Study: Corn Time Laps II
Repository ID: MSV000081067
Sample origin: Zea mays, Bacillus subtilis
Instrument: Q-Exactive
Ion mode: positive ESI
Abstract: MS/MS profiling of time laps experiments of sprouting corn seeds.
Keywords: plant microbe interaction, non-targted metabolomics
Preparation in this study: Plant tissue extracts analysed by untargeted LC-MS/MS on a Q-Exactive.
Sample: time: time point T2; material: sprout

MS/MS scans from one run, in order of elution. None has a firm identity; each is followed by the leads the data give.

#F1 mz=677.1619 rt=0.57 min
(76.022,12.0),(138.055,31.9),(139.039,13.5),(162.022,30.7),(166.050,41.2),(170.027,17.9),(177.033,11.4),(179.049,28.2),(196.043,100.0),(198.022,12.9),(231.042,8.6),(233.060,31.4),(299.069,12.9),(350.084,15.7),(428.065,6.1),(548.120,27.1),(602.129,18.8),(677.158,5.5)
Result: Neutral losses: C2H5NO2 to 602.129, C5H7NO3 to 548.120. Small ions: 139.039 C7H7O3+, 138.055 C7H8NO2+. No formula scored well. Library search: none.

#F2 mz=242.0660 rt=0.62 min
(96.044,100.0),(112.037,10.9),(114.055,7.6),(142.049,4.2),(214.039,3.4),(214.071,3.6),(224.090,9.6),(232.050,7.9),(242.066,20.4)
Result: Tentative composition C10H12NO6+.
Fragment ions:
  242.066 = C10H12NO6+ precursor
  142.049 = C6H8NO3+
  114.055 = C5H8NO2+
  96.044 = C5H6NO+

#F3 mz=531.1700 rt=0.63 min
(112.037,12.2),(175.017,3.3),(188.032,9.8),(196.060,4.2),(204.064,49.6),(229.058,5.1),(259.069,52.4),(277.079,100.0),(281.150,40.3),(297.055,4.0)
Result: Candidate ion formulas, none certain: C22H28N4NaO10+ (score 0.10, explains 88%). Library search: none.

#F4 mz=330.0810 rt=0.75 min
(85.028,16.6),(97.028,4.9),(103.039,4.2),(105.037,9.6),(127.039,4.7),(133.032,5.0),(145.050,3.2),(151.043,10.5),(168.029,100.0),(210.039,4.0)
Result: Likely formula C13H15NO9 ([M+H]+, ion C13H16NO9+).
Fragment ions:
  210.039 = C9H8NO5+
  168.029 = C7H6NO4+
  127.039 = C6H7O3+
  103.039 = C4H7O3+
  97.028 = C5H5O2+
  85.028 = C4H5O2+

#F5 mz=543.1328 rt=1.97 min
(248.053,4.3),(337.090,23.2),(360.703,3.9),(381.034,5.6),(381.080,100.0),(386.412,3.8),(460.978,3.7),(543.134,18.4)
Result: Likely formula C21H28O15 ([M+Na]+, ion C21H28NaO15+). Another ion of the same compound would help confirm this.
Fragment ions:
  543.134 = C21H28NaO15+ precursor
  381.080 = C15H18NaO10+
  337.090 = C14H18NaO8+

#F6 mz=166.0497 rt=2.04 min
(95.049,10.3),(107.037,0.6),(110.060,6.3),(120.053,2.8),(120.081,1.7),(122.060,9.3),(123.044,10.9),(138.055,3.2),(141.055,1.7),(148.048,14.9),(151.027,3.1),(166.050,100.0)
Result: Ion formula C8H8NO3+; adduct and structure open. May be an in-source fragment.
Fragment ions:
  166.050 = C8H8NO3+ precursor
  151.027 = C7H5NO3+•
  138.055 = C7H8NO2+ (CO lost)
  123.044 = C7H7O2+ (HNCO lost)
  122.060 = C7H8NO+ (CO2 lost)
  110.060 = C6H8NO+ (C2O2 lost)
  95.049 = C6H7O+ (C2HNO2 lost)

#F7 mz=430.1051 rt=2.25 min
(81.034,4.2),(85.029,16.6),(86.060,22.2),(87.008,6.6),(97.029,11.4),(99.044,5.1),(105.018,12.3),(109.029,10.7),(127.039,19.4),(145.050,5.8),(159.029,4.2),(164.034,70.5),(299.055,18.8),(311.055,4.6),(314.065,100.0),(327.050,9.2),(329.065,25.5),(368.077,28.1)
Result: Small ions: 145.050 C6H9O4+, 127.039 C6H7O3+, 109.029 C6H5O2+, 105.018 C3H5O4+, 99.044 C5H7O2+, 97.029 C5H5O2+, 87.008 C3H3O3+, 86.060 C4H8NO+, 85.029 C4H5O2+. Candidate ion formulas, none certain: C21H21NO7P+ (score 0.18, explains 100%); C22H21ClNO6+ (score 0.09, explains 93%). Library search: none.

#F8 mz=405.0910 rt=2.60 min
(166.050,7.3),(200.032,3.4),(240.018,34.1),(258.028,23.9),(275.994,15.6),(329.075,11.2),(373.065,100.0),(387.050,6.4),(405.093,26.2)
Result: Neutral losses: CH4O to 373.065. Candidate ion formulas, none certain: C16H18N2NaO9+ (score 0.17, explains 82%). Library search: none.

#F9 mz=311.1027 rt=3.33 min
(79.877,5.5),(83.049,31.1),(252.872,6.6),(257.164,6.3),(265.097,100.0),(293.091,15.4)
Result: Likely formula C17H14N2O4 ([M+H]+, ion C17H15N2O4+).
Fragment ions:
  265.097 = C16H13N2O2+ (CH2O2 lost)
  83.049 = C5H7O+
Structure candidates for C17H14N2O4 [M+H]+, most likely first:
  C=Cc1cc(CCc2nc3ccccc3o2)c(=O)[nH]c1C(=O)O (in silico) 0.14
  O=C(O)C(Cc1ccccc1)n1c(=O)[nH]c2ccccc2c1=O 0.03
  none of these 0.83

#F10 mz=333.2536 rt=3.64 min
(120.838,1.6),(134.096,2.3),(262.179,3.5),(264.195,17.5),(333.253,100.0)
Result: Tentative composition C20H33N2O2+.
Fragment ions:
  333.253 = C20H33N2O2+ precursor
  264.195 = C16H26NO2+ (C4H7N lost)
  134.096 = C9H12N+

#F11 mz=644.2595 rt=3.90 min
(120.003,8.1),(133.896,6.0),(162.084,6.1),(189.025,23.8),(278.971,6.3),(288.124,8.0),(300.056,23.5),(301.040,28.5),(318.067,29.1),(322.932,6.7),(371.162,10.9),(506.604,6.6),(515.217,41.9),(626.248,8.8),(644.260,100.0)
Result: Neutral losses: H2O to 626.248, C5H7NO3 to 515.217. No formula scored well. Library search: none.

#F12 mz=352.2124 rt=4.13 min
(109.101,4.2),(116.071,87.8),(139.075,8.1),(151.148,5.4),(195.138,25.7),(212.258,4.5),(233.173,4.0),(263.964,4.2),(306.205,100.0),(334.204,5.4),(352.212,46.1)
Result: Likely formula C19H29NO5 ([M+H]+, ion C19H30NO5+). Class: Carboxylic acids and derivatives.
Fragment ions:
  352.212 = C19H30NO5+ precursor
  195.138 = C12H19O2+
  151.148 = C11H19+
  139.075 = C8H11O2+
  116.071 = C5H10NO2+
  109.101 = C8H13+

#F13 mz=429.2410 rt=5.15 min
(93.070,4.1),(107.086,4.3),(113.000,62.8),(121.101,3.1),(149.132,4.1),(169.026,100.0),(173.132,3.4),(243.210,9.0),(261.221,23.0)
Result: Tentative composition C22H38O6P+. Another ion of the same compound would help confirm this.
Fragment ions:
  261.221 = C18H29O+
  243.210 = C18H27+
  169.026 = C4H10O5P+
  149.132 = C11H17+
  113.000 = CH6O4P+
  107.086 = C8H11+
  93.070 = C7H9+

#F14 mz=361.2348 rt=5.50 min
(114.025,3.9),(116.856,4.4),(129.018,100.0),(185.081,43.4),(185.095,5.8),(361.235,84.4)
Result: Tentative composition C20H34NaO4+.
Fragment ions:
  361.235 = C20H34NaO4+ precursor
  185.095 = C13H13O+
  185.081 = C9H13O4+
  129.018 = C5H5O4+

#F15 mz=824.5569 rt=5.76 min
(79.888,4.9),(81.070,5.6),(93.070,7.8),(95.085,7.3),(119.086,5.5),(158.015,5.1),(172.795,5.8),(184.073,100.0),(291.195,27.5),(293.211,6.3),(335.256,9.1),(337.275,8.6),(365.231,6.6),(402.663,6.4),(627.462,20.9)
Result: Small ions: 119.086 C9H11+, 95.085 C7H11+, 93.070 C7H9+, 81.070 C6H9+. No formula scored well. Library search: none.

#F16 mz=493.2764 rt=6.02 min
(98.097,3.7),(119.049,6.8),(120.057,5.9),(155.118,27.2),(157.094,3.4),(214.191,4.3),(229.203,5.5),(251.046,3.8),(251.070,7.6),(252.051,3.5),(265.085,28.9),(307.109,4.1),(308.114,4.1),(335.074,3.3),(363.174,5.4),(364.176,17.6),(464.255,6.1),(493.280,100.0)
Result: Small ions: 155.118 C8H15N2O+, 98.097 C6H12N+. No formula scored well. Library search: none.
